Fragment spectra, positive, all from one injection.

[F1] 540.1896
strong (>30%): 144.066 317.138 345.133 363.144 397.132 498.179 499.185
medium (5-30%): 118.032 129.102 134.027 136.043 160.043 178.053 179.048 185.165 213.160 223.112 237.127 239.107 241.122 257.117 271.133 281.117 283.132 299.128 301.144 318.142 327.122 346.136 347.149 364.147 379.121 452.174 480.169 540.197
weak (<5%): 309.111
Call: Ion formula probably C25H34NO10S+. (p = 0.90). Retention 3.3 min.
Annotated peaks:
  498.179 C23H32NO9S+
  480.169 C23H30NO8S+
  452.174 C22H30NO7S+
  397.132 C19H25O7S+
  379.121 C19H23O6S+
  347.149 C19H23O6+
  327.122 C19H19O5+
  309.111 C19H17O4+
  301.144 C18H21O4+
  299.128 C18H19O4+
  283.132 C18H19O3+
  281.117 C18H17O3+
  271.133 C17H19O3+
  257.117 C16H17O3+
  241.122 C16H17O2+
  239.107 C16H15O2+
  237.127 C17H17O+
  223.112 C16H15O+
  179.048 C13H7O+
  178.053 C6H12NO3S+
  160.043 C6H10NO2S+
  144.066 C6H10NO3+
  136.043 C4H10NO2S+
  134.027 C4H8NO2S+
  118.032 C4H8NOS+

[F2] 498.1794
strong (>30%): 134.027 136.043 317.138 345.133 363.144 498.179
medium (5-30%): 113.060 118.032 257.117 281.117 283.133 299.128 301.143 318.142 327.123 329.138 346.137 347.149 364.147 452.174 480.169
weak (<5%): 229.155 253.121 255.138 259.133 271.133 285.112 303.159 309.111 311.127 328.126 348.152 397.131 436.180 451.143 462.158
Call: Ion C23H32NO9S+, likely [M+H]+ of C23H31NO9S; structure open. (p = 0.83). Retention 2.9 min.
Annotated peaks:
  498.179 C23H32NO9S+ (precursor)
  480.169 C23H30NO8S+
  452.174 C22H30NO7S+
  451.143 C22H27O8S+
  347.149 C19H23O6+
  329.138 C19H21O5+
  327.123 C19H19O5+
  301.143 C18H21O4+
  299.128 C18H19O4+
  283.133 C18H19O3+
  281.117 C18H17O3+
  271.133 C17H19O3+
  257.117 C16H17O3+
  255.138 C17H19O2+
  136.043 C4H10NO2S+
  134.027 C4H8NO2S+
  118.032 C4H8NOS+
  113.060 C6H9O2+

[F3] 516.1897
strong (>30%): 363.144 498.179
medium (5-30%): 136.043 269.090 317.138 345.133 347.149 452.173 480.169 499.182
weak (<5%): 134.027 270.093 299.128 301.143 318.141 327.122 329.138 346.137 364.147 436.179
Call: Ion formula probably C26H31ClN3O6+. (p = 0.83). Retention 2.9 min.
Annotated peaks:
  498.179 C26H29ClN3O5+
  480.169 C26H27ClN3O4+
  452.173 C25H27ClN3O3+
  347.149 C19H23O6+
  269.090 C9H18ClN2O5+

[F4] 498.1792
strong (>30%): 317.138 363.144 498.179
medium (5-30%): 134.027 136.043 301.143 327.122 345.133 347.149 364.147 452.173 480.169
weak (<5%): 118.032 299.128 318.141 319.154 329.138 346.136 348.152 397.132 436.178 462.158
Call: Ion C23H32NO9S+, likely [M+H]+ of C23H31NO9S; structure open. (p = 0.85). Retention 3.1 min.
Annotated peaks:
  498.179 C23H32NO9S+ (precursor)
  480.169 C23H30NO8S+
  452.173 C22H30NO7S+
  347.149 C19H23O6+
  329.138 C19H21O5+
  327.122 C19H19O5+
  301.143 C18H21O4+
  299.128 C18H19O4+
  136.043 C4H10NO2S+
  134.027 C4H8NO2S+
  118.032 C4H8NOS+

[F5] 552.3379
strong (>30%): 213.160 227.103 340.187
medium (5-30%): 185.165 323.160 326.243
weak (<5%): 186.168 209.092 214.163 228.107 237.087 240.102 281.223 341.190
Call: Ion formula probably C27H46N5O7+. This ion alone may not settle the call. (p = 0.57). Retention 3.2 min.
Annotated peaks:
  340.187 C16H26N3O5+
  326.243 C17H32N3O3+
  323.160 C16H23N2O5+
  237.087 C11H13N2O4+
  227.103 C10H15N2O4+
  213.160 C11H21N2O2+
  209.092 C10H13N2O3+
  185.165 C10H21N2O+

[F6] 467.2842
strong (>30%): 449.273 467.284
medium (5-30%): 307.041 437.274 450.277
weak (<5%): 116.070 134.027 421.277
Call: Ion formula probably C21H40N4NaO6+. This ion alone may not settle the call. (p = 0.68). Retention 2.9 min.
Annotated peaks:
  467.284 C21H40N4NaO6+ (precursor)
  449.273 C21H38N4NaO5+
  437.274 C20H38N4NaO5+

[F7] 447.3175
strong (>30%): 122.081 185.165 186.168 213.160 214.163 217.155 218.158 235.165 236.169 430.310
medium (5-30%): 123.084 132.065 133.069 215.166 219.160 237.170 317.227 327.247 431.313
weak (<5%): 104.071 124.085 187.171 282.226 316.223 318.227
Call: Ion formula probably C21H43N4O6+. This ion alone may not settle the call. Retention 2.7 min.

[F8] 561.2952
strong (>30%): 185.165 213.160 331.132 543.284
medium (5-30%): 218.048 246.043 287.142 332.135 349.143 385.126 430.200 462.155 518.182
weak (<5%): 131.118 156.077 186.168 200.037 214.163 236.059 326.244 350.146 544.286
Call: Precursor loses H2O to 543.284. Formula candidates: C33H41N2O6+, score 0.69. Top candidate: [M+H]+ of C33H40N2O6. Assuming C33H41N2O6+: peaks explained: 543.284 C33H39N2O5+, 430.200 C27H28NO4+, 349.143 C22H21O4+, 331.132 C22H19O3+, 287.142 C21H19O+, 213.160 C11H21N2O2+, 185.165 C10H21N2O+. Retention 3.3 min.

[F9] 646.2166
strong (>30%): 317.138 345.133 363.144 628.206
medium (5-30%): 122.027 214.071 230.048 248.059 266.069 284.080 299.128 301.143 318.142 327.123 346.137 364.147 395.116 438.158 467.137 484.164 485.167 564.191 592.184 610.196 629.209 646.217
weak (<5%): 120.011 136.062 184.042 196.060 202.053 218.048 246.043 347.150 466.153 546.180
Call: Ion C28H40NO14S+, likely [M+H]+ of C28H39NO14S; structure open. (p = 0.79). Retention 3.3 min.
Annotated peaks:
  646.217 C28H40NO14S+ (precursor)
  628.206 C28H38NO13S+
  610.196 C28H36NO12S+
  592.184 C28H34NO11S+
  564.191 C27H34NO10S+
  484.164 C22H30NO9S+
  467.137 C22H27O9S+
  438.158 C21H28NO7S+
  395.116 C19H23O7S+
  327.123 C19H19O5+
  301.143 C18H21O4+
  299.128 C18H19O4+
  284.080 C9H18NO7S+
  266.069 C9H16NO6S+
  248.059 C9H14NO5S+
  230.048 C9H12NO4S+
  214.071 C9H12NO5+
  202.053 C8H12NO3S+
  122.027 C3H8NO2S+

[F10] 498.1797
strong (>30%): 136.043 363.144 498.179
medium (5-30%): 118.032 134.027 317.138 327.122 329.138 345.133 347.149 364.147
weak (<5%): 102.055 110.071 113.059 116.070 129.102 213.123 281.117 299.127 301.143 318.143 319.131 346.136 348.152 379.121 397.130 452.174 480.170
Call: Ion C23H32NO9S+, likely [M+H]+ of C23H31NO9S; structure open. (p = 0.84). Retention 2.7 min.
Annotated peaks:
  498.179 C23H32NO9S+ (precursor)
  347.149 C19H23O6+
  329.138 C19H21O5+
  327.122 C19H19O5+
  299.127 C18H19O4+
  136.043 C4H10NO2S+
  134.027 C4H8NO2S+
  118.032 C4H8NOS+

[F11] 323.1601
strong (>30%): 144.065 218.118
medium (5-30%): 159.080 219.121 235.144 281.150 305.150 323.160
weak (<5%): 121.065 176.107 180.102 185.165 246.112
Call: Ion C16H23N2O5+, likely [M+H]+ of C16H22N2O5; structure open. A better scan would help confirm this. (p = 0.72). Retention 2.7 min.
Annotated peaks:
  323.160 C16H23N2O5+ (precursor)
  305.150 C16H21N2O4+
  281.150 C14H21N2O4+
  235.144 C13H19N2O2+
  218.118 C13H16NO2+
  176.107 C11H14NO+
  159.080 C11H11O+
  144.065 C6H10NO3+

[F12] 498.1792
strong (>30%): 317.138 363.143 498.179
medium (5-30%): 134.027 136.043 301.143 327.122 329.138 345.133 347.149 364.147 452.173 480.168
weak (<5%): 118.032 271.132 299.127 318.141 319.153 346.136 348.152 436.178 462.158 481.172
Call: Ion C23H32NO9S+, likely [M+H]+ of C23H31NO9S; structure open. (p = 0.85). Retention 3.0 min.
Annotated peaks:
  498.179 C23H32NO9S+ (precursor)
  480.168 C23H30NO8S+
  452.173 C22H30NO7S+
  347.149 C19H23O6+
  329.138 C19H21O5+
  327.122 C19H19O5+
  301.143 C18H21O4+
  299.127 C18H19O4+
  136.043 C4H10NO2S+
  134.027 C4H8NO2S+
  118.032 C4H8NOS+

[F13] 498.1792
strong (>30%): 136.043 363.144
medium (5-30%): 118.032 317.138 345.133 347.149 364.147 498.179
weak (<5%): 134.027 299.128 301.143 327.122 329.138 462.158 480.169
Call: Ion C23H32NO9S+, likely [M+H]+ of C23H31NO9S; structure open. (p = 0.84). Retention 3.3 min.
Annotated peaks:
  498.179 C23H32NO9S+ (precursor)
  480.169 C23H30NO8S+
  347.149 C19H23O6+
  136.043 C4H10NO2S+
  118.032 C4H8NOS+

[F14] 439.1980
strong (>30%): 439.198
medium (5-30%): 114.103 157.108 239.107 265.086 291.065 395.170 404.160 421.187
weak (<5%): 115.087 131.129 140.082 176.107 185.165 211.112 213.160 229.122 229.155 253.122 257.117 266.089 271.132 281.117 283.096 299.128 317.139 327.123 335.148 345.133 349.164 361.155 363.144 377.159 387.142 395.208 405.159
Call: Ion C23H27N4O5+, likely [M+H]+ of C23H26N4O5; structure open. (p = 0.78). Retention 3.2 min.
Annotated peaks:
  439.198 C23H27N4O5+ (precursor)
  421.187 C23H25N4O4+
  404.160 C23H22N3O4+
  395.208 C22H27N4O3+
  395.170 C21H23N4O4+
  377.159 C21H21N4O3+
  361.155 C22H21N2O3+
  349.164 C20H21N4O2+
  299.128 C18H19O4+
  291.065 C18H11O4+
  283.096 C17H15O4+
  281.117 C18H17O3+
  271.132 C17H19O3+
  265.086 C17H13O3+
  257.117 C16H17O3+
  253.122 C17H17O2+
  239.107 C16H15O2+
  229.155 C11H21N2O3+
  229.122 C15H17O2+
  213.160 C11H21N2O2+
  211.112 C15H15O+
  176.107 C11H14NO+
  157.108 C6H13N4O+
  140.082 C6H10N3O+
  131.129 C5H15N4+
  115.087 C5H11N2O+
  114.103 C5H12N3+
Structure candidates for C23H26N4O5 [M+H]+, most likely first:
  NC(N)=NCCCCNC(=O)C=Cc1ccc2c(c1)C(C(=O)O)C(c1ccc(O)cc1)O2 (0.09)
  NC(N)=NCCCCNC(=O)C1c2cc(C=CC(=O)O)ccc2OC1c1ccc(O)cc1 (0.09)
  N=C(N)NCCCCNC(=O)C1C(=Cc2ccc(O)cc2)C(=O)OC1c1ccc(O)cc1 (in silico) (0.03)
  something else (0.79)

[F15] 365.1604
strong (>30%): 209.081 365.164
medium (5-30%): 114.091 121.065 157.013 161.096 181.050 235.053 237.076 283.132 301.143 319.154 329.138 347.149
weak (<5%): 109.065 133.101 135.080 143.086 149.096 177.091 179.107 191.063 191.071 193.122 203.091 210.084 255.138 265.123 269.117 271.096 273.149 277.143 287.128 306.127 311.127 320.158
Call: Precursor loses H2O to 347.149, 2 H2O to 329.138, CH2O2 to 319.154, CH2O2 + H2O to 301.143. Low-mass fragments fit 143.086 C11H11+, 121.065 C8H9O+, 114.091 C6H12NO+, 109.065 C7H9O+. Formula candidates: C16H27N2NaO4P+, score 0.09. Retention 3.0 min.

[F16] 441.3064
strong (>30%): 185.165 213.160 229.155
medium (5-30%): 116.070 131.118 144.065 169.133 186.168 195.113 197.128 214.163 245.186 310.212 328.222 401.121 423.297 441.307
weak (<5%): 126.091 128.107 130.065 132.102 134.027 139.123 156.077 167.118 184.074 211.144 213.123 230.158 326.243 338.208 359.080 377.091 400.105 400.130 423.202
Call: Ion C22H41N4O5+, likely [M+H]+ of C22H40N4O5; structure open. (p = 0.90). Retention 3.0 min.
Annotated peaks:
  441.307 C22H41N4O5+ (precursor)
  423.297 C22H39N4O4+
  328.222 C16H30N3O4+
  326.243 C17H32N3O3+
  310.212 C16H28N3O3+
  245.186 C12H25N2O3+
  229.155 C11H21N2O3+
  213.160 C11H21N2O2+
  211.144 C11H19N2O2+
  197.128 C10H17N2O2+
  195.113 C10H15N2O2+
  185.165 C10H21N2O+
  169.133 C9H17N2O+
  144.065 C6H10NO3+
  139.123 C8H15N2+
  131.118 C6H15N2O+
  126.091 C7H12NO+
  116.070 C5H10NO2+

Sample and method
Organism: Streptomyces sp.
Mass spectrometer: Q Exactive
Preparation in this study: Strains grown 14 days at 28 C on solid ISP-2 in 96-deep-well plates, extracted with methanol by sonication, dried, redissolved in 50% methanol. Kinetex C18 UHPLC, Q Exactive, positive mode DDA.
Material: culture extract
Extract: methanol
Time: 14 days
Method: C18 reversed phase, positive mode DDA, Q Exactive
Medium: ISP-2 agar
Data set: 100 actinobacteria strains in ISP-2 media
